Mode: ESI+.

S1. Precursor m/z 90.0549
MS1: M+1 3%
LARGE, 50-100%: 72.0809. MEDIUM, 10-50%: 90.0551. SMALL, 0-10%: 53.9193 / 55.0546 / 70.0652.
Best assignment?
The ion is C3H8NO2+. Much of the strong signal is not assigned to this ion. Observed at 262 s. Energy setting: 40.

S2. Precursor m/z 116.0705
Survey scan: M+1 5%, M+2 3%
LARGE, 50-100%: 70.0653 [C4H8N+]. MEDIUM, 10-50%: 116.0707 [C5H10NO2+ precursor]. SMALL, 0-10%: 58.0654.
Identity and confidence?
Tentatively Proline, O=C(O)C1CCCN1 (C5H9NO2, [M+H]+). Class: Carboxylic acids and derivatives. Observed at 262 s. Energy setting: 40.
Chance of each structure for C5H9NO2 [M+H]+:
Proline, O=C(O)C1CCCN1, p=59%
other, p=41%

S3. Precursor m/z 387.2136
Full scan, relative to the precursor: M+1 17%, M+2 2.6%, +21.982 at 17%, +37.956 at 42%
LARGE, 50-100%: 89.0597 [C4H9O2+]. MEDIUM, 10-50%: 57.0702 [C4H9+] / 101.0961 [C6H13O+]. SMALL, 0-10%: 55.0547 [C4H7+] / 73.0649 [C4H9O+] / 83.0855 / 98.9842 [H4O4P+] / 124.9996 / 145.1224 [C8H17O2+].
Annotation?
Tentatively bis[2-(2-butoxyethoxy)ethyl] hydrogen phosphate, CCCCOCCOCCOP(=O)(O)OCCOCCOCCCC (C16H35O8P, [M+H]+). Class: Organic phosphoric acids and derivatives. Observed at 265 s. Energy setting: 40.
Chance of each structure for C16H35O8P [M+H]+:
bis[2-(2-butoxyethoxy)ethyl] hydrogen phosphate, CCCCOCCOCCOP(=O)(O)OCCOCCOCCCC, p=70%
other, p=30%

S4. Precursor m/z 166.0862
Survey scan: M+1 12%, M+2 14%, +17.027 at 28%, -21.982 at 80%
LARGE, 50-100%: 120.0808 [C8H10N+]. MEDIUM, 10-50%: 124.0864 / 166.0857 [C9H12NO2+ precursor]. SMALL, 0-10%: 143.0363.
Annotation?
C9H12NO2+; most likely C9H11NO2 as [M+H]+. No structure assigned. Observed at 269 s. Energy setting: 40.
Chance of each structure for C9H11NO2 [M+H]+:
Phenylalanine, NC(Cc1ccccc1)C(=O)O, p=11%
other, p=89%

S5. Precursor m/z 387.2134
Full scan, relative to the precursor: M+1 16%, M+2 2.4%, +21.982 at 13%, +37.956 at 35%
LARGE, 50-100%: 89.0597 [C4H9O2+]. MEDIUM, 10-50%: 57.0702 [C4H9+] / 101.0960 [C6H13O+]. SMALL, 0-10%: 55.0546 [C4H7+] / 73.0648 [C4H9O+] / 83.0857 / 98.9841 [H4O4P+] / 105.0700 / 124.9997 / 145.1224.
Annotation?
Tentatively bis[2-(2-butoxyethoxy)ethyl] hydrogen phosphate, CCCCOCCOCCOP(=O)(O)OCCOCCOCCCC (C16H35O8P, [M+H]+). Class: Organic phosphoric acids and derivatives. Observed at 277 s. Energy setting: 40.
Chance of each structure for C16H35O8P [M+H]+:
bis[2-(2-butoxyethoxy)ethyl] hydrogen phosphate, CCCCOCCOCCOP(=O)(O)OCCOCCOCCCC, p=70%
other, p=30%

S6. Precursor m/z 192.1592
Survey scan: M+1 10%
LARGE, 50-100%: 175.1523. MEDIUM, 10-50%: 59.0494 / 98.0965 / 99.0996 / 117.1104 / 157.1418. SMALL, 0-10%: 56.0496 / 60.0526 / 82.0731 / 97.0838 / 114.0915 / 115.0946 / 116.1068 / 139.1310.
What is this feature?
The ion is C9H22NO3+. Much of the strong signal is not assigned to this ion. Observed at 277 s. Energy setting: 40.

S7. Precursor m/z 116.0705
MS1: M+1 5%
LARGE, 50-100%: 70.0652 [C4H8N+]. MEDIUM, 10-50%: 116.0706 [C5H10NO2+ precursor]. SMALL, 0-10%: 58.0654 [C3H8N+] / 75.0439.
What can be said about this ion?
C5H10NO2+; most likely C5H9NO2 as [M+H]+. No structure assigned. Class: Carboxylic acids and derivatives. Observed at 285 s. Energy setting: 40.
Chance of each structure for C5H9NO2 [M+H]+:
Proline, O=C(O)C1CCCN1, p=36%
other, p=64%

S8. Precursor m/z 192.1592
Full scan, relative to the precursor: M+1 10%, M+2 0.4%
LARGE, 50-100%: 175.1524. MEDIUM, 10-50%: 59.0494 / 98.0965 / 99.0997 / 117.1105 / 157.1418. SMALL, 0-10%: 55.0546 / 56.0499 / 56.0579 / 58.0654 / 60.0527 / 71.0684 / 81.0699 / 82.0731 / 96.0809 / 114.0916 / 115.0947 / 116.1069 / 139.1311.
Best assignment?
The ion is C9H22NO3+. Much of the strong signal is not assigned to this ion. Observed at 288 s. Energy setting: 40.

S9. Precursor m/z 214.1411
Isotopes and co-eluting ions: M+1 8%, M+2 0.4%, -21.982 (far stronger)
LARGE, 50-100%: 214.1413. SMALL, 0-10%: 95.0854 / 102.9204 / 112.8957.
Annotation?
The ion is C9H21NNaO3+. Another ion of the same compound would help confirm this. Observed at 290 s. Energy setting: 40.

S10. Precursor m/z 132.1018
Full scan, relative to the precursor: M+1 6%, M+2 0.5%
LARGE, 50-100%: 86.0964 [C5H12N+]. SMALL, 0-10%: 69.0700 [C5H9+].
What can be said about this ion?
Tentatively Isoleucine, CCC(C)C(N)C(=O)O or a related isomer (C6H13NO2, [M+H]+). Class: Carboxylic acids and derivatives. Observed at 294 s. Energy setting: 40.
Chance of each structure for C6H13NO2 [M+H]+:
Isoleucine, CCC(C)C(N)C(=O)O, p=32%
Leucine, CC(C)CC(N)C(=O)O, p=9%
Norleucine, CCCCC(N)C(=O)O, p=3%
other, p=56%

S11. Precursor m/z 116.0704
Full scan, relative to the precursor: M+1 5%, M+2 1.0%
LARGE, 50-100%: 70.0652 [C4H8N+]. MEDIUM, 10-50%: 116.0706 [C5H10NO2+ precursor]. SMALL, 0-10%: 58.0654 [C3H8N+].
Annotation?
C5H10NO2+; most likely C5H9NO2 as [M+H]+. No structure assigned. Class: Carboxylic acids and derivatives. Observed at 297 s. Energy setting: 40.
Chance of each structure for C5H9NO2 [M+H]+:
Proline, O=C(O)C1CCCN1, p=36%
other, p=64%

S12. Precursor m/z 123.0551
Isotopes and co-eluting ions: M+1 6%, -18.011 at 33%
LARGE, 50-100%: 123.0553 [C6H7N2O+ precursor]. MEDIUM, 10-50%: 80.0495 [C5H6N+]. SMALL, 0-10%: 70.9041 / 96.0442 [C5H6NO+] / 105.0833 / 106.0291 [C6H4NO+].
Annotation?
Likely Nicotinamide, NC(=O)c1cccnc1 (C6H6N2O, [M+H]+). Observed at 299 s. Energy setting: 40.
Chance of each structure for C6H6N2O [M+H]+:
Nicotinamide, NC(=O)c1cccnc1, p=87%
other, p=13%

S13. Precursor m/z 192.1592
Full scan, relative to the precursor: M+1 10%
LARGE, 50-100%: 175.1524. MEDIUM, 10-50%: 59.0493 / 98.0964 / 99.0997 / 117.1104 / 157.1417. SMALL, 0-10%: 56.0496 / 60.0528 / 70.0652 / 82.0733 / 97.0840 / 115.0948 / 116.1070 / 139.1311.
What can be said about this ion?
The ion is C9H22NO3+. Much of the strong signal is not assigned to this ion. Observed at 300 s. Energy setting: 40.

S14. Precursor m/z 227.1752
LARGE, 50-100%: 84.0808 [C5H10N+] / 100.1120 [C6H14N+]. MEDIUM, 10-50%: 82.0651 [C5H8N+] / 96.0807 [C6H10N+] / 127.1230 [C7H15N2+] / 139.1230 [C8H15N2+]. SMALL, 0-10%: 55.0547 / 58.0654 [C3H8N+] / 70.0652 / 72.0808 / 83.0856 [C6H11+] / 86.0964 [C5H12N+] / 98.0965 / 108.0807 / 141.1387 / 143.1543 [C8H19N2+] / 153.1391 / 209.1647 [C12H21N2O+] / 227.1760 [C12H23N2O2+ precursor].
Best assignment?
C12H23N2O2+; most likely C12H22N2O2 as [M+H]+. No structure assigned. The spectrum may be mixed. Observed at 302 s. Energy setting: 40.

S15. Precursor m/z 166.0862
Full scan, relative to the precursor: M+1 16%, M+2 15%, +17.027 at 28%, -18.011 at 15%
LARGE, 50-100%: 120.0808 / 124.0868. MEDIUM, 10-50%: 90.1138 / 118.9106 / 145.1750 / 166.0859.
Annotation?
C9H12NO2+; most likely C9H11NO2 as [M+H]+. No structure assigned. Observed at 305 s. Energy setting: 40.

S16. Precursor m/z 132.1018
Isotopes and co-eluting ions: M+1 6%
LARGE, 50-100%: 86.0964 [C5H12N+]. SMALL, 0-10%: 69.0701 [C5H9+] / 132.1022 [C6H14NO2+ precursor].
What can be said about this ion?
C6H14NO2+; most likely C6H13NO2 as [M+H]+. No structure assigned. Observed at 306 s. Energy setting: 40.
Chance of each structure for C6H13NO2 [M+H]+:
Leucine, CC(C)CC(N)C(=O)O, p=36%
Isoleucine, CCC(C)C(N)C(=O)O, p=7%
Norleucine, CCCCC(N)C(=O)O, p=4%
other, p=53%

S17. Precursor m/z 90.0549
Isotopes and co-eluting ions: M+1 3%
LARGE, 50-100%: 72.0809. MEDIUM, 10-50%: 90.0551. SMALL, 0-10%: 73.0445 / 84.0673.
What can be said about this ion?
The ion is C3H8NO2+. Much of the strong signal is not assigned to this ion. Observed at 309 s. Energy setting: 40.

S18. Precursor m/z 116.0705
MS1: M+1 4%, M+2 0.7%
LARGE, 50-100%: 70.0652 [C4H8N+]. MEDIUM, 10-50%: 116.0707 [C5H10NO2+ precursor]. SMALL, 0-10%: 58.0654 [C3H8N+] / 74.0600.
What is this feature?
C5H10NO2+; most likely C5H9NO2 as [M+H]+. No structure assigned. Class: Carboxylic acids and derivatives. Observed at 309 s. Energy setting: 40.
Chance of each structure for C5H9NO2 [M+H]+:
Proline, O=C(O)C1CCCN1, p=36%
other, p=64%

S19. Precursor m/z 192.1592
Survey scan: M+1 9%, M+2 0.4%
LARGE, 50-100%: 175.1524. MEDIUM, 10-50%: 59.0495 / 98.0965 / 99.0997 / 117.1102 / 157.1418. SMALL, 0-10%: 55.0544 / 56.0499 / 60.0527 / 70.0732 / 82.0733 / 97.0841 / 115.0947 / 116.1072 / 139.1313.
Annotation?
The ion is C9H22NO3+. Much of the strong signal is not assigned to this ion. Observed at 312 s. Energy setting: 40.

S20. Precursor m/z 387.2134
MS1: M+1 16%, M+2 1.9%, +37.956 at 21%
LARGE, 50-100%: 89.0597 [C4H9O2+]. MEDIUM, 10-50%: 57.0702 [C4H9+] / 101.0962 [C6H13O+]. SMALL, 0-10%: 55.0546 [C4H7+] / 73.0648 [C4H9O+] / 83.0855 / 98.9841 [H4O4P+] / 105.0698 [C8H9+] / 124.9999 / 145.1225.
What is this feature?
Tentatively bis[2-(2-butoxyethoxy)ethyl] hydrogen phosphate, CCCCOCCOCCOP(=O)(O)OCCOCCOCCCC (C16H35O8P, [M+H]+). Class: Organic phosphoric acids and derivatives. Observed at 312 s. Energy setting: 40.
Chance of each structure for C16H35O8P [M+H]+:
bis[2-(2-butoxyethoxy)ethyl] hydrogen phosphate, CCCCOCCOCCOP(=O)(O)OCCOCCOCCCC, p=70%
other, p=30%

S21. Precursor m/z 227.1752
LARGE, 50-100%: 84.0808 [C5H10N+] / 100.1121 [C6H14N+]. MEDIUM, 10-50%: 82.0651 [C5H8N+] / 96.0807 [C6H10N+] / 127.1230 [C7H15N2+] / 139.1230 [C8H15N2+]. SMALL, 0-10%: 55.0546 / 58.0655 [C3H8N+] / 70.0652 / 72.0808 / 83.0854 [C6H11+] / 86.0964 [C5H12N+] / 98.0962 / 110.0964 / 129.1387 / 141.1387 [C8H17N2+] / 143.1543 [C8H19N2+] / 209.1648 [C12H21N2O+] / 227.1758 [C12H23N2O2+ precursor].
Identity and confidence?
C12H23N2O2+; most likely C12H22N2O2 as [M+H]+. No structure assigned. The spectrum may be mixed. Observed at 313 s. Energy setting: 40.

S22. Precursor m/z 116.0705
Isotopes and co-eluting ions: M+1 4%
LARGE, 50-100%: 70.0652 [C4H8N+]. MEDIUM, 10-50%: 116.0707 [C5H10NO2+ precursor]. SMALL, 0-10%: 58.0654 / 60.0447.
Identity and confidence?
C5H10NO2+; most likely C5H9NO2 as [M+H]+. No structure assigned. Observed at 321 s. Energy setting: 40.
Chance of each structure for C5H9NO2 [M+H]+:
Proline, O=C(O)C1CCCN1, p=36%
other, p=64%

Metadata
Sample origin: Mus musculus
Acquired on: Thermo Q Exactive Orbitrap
Material: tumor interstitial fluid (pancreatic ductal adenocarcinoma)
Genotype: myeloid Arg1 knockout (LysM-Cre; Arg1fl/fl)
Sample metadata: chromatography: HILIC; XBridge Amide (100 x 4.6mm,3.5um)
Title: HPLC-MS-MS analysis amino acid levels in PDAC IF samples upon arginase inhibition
